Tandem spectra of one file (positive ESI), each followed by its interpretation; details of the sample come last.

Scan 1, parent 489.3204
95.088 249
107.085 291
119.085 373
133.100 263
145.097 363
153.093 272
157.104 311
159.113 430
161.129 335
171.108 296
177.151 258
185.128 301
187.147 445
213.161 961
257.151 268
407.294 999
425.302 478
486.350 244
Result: Composition C29H45O6+; not identified further. Much of the strong signal is not assigned to this ion. tR 4.1 min.

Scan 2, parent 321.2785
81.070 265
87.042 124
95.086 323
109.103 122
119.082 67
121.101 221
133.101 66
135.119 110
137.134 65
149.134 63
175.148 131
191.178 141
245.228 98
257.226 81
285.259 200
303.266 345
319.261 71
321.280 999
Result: Probably FA 21:3, C21H36O2, as [M+H]+. Estimated probability 0.82. tR 4.2 min.
Assigned peaks: 81.070 = C6H9+; 95.086 = C7H11+; 121.101 = C9H13+; 133.101 = C10H13+; 175.148 = C13H19+; 191.178 = C14H23+; 257.226 = C19H29+ loss of C2H8O2; 285.259 = C21H33+ loss of 2 H2O; 303.266 = C21H35O+ loss of H2O; 321.280 = C21H37O2+ precursor

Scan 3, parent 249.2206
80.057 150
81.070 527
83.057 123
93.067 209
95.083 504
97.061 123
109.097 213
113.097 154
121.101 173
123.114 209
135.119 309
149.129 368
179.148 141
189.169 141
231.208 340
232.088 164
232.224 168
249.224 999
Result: Fragments with one fitting formula: 121.101 C9H13+, 113.097 C7H13O+, 81.070 C6H9+. tR 4.0 min.

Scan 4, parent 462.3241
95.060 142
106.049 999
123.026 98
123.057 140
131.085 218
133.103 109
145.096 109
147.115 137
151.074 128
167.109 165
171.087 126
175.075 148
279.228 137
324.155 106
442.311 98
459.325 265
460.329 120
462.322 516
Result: Fragments with one fitting formula: 145.096 C6H13N2O2+, 131.085 C10H11+, 106.049 C3H8NO3+. tR 4.1 min.

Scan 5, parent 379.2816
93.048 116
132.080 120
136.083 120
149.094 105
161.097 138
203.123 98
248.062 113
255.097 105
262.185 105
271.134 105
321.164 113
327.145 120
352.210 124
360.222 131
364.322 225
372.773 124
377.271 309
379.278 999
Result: Fragments with one fitting formula: 132.080 C9H10N+. tR 4.2 min.

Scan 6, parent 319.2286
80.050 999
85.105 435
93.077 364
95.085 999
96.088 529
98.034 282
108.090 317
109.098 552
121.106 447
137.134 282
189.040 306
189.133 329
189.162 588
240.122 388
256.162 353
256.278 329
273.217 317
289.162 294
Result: Fragments with one fitting formula: 98.034 C3H4N3O+, 95.085 C7H11+, 80.050 C5H6N+. tR 3.7 min.

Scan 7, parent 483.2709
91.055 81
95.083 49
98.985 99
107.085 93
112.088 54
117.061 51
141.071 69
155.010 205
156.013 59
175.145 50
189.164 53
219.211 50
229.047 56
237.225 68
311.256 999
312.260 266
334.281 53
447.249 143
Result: Mass differences fit 2 H2O to 447.249. Fragments with one fitting formula: 107.085 C8H11+, 91.055 C7H7+. tR 4.4 min.

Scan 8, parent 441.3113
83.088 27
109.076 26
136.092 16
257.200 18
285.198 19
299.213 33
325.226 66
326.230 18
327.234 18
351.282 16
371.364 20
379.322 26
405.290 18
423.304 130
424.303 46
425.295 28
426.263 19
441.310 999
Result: Tentative composition C27H41N2O3+. A better scan would help confirm this. tR 3.8 min.

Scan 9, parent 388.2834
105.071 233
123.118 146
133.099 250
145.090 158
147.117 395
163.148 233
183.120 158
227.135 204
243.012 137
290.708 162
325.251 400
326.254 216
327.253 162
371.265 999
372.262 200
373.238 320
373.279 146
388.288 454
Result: Tentative composition C24H38NO3+. Much of the strong signal is not assigned to this ion. tR 3.5 min.

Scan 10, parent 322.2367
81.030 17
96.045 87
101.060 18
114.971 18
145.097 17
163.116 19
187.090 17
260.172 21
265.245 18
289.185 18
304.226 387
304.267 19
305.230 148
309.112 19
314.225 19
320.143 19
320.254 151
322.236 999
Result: Ion C19H32NO3+, likely [M+H]+ of C19H31NO3; structure open. Estimated probability 0.71. tR 3.3 min.
Assigned peaks: 96.045 = C5H6NO+; 101.060 = C5H9O2+; 304.226 = C19H30NO2+ loss of H2O; 322.236 = C19H32NO3+ precursor

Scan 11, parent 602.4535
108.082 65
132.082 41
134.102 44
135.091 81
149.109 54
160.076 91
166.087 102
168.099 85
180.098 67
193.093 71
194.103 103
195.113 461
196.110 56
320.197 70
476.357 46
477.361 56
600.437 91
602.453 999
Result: Fragments with one fitting formula: 166.087 C9H12NO2+, 108.082 C7H10N+. tR 4.2 min.

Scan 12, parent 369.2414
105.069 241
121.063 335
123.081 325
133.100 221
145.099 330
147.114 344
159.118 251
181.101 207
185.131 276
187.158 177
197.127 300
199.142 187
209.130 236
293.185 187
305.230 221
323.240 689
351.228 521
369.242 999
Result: Tentative composition C24H33O3+. A better scan would help confirm this. tR 3.6 min.

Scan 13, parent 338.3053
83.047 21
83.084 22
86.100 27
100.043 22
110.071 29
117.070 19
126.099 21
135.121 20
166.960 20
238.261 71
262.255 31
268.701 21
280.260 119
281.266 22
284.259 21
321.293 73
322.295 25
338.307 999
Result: Tentative composition C21H40NO2+. tR 4.4 min.

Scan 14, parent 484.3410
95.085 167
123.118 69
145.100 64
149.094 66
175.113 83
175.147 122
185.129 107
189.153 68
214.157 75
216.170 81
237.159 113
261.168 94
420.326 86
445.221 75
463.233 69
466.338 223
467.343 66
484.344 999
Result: Mass differences fit CH2O2 + H2O to 420.326. Fragments with one fitting formula: 123.118 C9H15+, 95.085 C7H11+. tR 3.9 min.

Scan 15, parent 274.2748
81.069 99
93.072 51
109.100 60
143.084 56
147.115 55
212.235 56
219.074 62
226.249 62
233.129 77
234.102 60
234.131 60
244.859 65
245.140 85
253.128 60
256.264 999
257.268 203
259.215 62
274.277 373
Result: Tentative composition C16H36NO2+. Estimated probability 0.59. tR 3.9 min.
Assigned peaks: 81.069 = C6H9+; 109.100 = C8H13+; 256.264 = C16H34NO+ loss of H2O

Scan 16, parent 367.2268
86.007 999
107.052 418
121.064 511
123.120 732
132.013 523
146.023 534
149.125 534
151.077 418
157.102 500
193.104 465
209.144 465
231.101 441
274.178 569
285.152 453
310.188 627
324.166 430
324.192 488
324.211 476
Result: Tentative composition C24H31O3+. A better scan would help confirm this. Much of the strong signal is not assigned to this ion. tR 3.5 min.

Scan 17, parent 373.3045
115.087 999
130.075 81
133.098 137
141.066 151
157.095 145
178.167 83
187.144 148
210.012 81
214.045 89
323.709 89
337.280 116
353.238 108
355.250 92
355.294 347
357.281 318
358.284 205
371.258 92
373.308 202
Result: Ion C20H41N2O4+, likely [M+H]+ of C20H40N2O4; structure open. Estimated probability 0.78. tR 3.7 min.
Assigned peaks: 115.087 = C5H11N2O+; 133.098 = C5H13N2O2+; 141.066 = C6H9N2O2+; 187.144 = C9H19N2O2+; 355.294 = C20H39N2O3+ loss of H2O; 373.308 = C20H41N2O4+ precursor

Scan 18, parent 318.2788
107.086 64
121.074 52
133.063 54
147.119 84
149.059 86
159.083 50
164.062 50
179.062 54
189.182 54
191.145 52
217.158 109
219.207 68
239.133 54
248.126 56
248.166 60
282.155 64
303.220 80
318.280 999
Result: Tentative composition C21H36NO+. tR 3.7 min.

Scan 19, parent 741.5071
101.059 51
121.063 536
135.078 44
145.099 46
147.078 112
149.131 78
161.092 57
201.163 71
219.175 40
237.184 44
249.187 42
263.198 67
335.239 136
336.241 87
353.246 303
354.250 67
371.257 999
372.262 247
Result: Tentative composition C48H69O6+. This ion alone may not settle the call. Estimated probability 0.77. tR 4.5 min.
Assigned peaks: 101.059 = C5H9O2+; 149.131 = C11H17+; 201.163 = C15H21+; 219.175 = C15H23O+; 237.184 = C15H25O2+; 335.239 = C24H31O+; 353.246 = C24H33O2+; 371.257 = C24H35O3+

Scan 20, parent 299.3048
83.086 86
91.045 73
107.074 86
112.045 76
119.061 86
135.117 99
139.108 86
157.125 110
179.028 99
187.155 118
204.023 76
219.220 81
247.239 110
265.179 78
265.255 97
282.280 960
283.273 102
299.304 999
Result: Ion C18H39N2O+, likely [M+H]+ of C18H38N2O; structure open. Estimated probability 0.75. tR 3.3 min.
Assigned peaks: 83.086 = C6H11+; 135.117 = C10H15+; 282.280 = C18H36NO+ loss of NH3; 283.273 = C17H35N2O+ loss of CH4; 299.304 = C18H39N2O+ precursor
Chance of each structure for C18H38N2O [M+H]+: octadecanehydrazide, CCCCCCCCCCCCCCCCCC(=O)NN 7%; none of these 93%

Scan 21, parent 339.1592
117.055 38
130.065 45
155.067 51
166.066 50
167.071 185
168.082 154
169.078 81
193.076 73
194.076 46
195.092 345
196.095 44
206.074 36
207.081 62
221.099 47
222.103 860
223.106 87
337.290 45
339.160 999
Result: Ion C22H19N4+, likely [M+H]+ of C22H18N4; structure open. A better scan would help confirm this. Estimated probability 0.75. tR 3.8 min.
Assigned peaks: 130.065 = C9H8N+; 193.076 = C13H9N2+; 195.092 = C13H11N2+; 222.103 = C14H12N3+; 339.160 = C22H19N4+ precursor
Chance of each structure for C22H18N4 [M+H]+: 2,5-bis(3-indolylmethyl)pyrazine, c1ccc2c(Cc3cnc(Cc4c[nH]c5ccccc45)cn3)c[nH]c2c1 23%; 1-(5-indol-1-yl-3,6-dimethylpyrazin-2-yl)indole, Cc1nc(-n2ccc3ccccc32)c(C)nc1-n1ccc2ccccc21 3%; none of these 74%

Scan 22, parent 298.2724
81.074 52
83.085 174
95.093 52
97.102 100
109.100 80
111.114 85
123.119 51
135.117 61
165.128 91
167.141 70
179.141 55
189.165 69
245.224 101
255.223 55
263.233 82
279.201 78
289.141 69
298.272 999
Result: Tentative composition C18H36NO2+. tR 3.4 min.

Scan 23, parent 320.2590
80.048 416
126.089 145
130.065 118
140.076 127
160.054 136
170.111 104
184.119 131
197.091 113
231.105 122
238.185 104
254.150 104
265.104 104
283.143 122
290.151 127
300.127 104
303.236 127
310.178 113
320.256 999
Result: Tentative composition C20H34NO2+. tR 3.3 min.

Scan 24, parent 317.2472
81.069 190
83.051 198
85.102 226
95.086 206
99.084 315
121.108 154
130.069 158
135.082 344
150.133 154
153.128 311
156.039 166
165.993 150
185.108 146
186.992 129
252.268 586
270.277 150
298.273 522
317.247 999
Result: Tentative composition C21H33O2+. Much of the strong signal is not assigned to this ion. tR 4.4 min.

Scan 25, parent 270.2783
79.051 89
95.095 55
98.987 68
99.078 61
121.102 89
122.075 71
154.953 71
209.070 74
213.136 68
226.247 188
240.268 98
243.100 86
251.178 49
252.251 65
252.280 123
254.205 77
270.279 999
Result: Tentative composition C17H36NO+. This ion alone may not settle the call. tR 4.1 min.

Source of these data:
Sample origin: Homo sapiens
Instrument: maXis
Material: feces
Extract: methanol-water (1:1)
Method: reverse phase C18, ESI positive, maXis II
Clinical group: healthy
Data set: twin study
MassIVE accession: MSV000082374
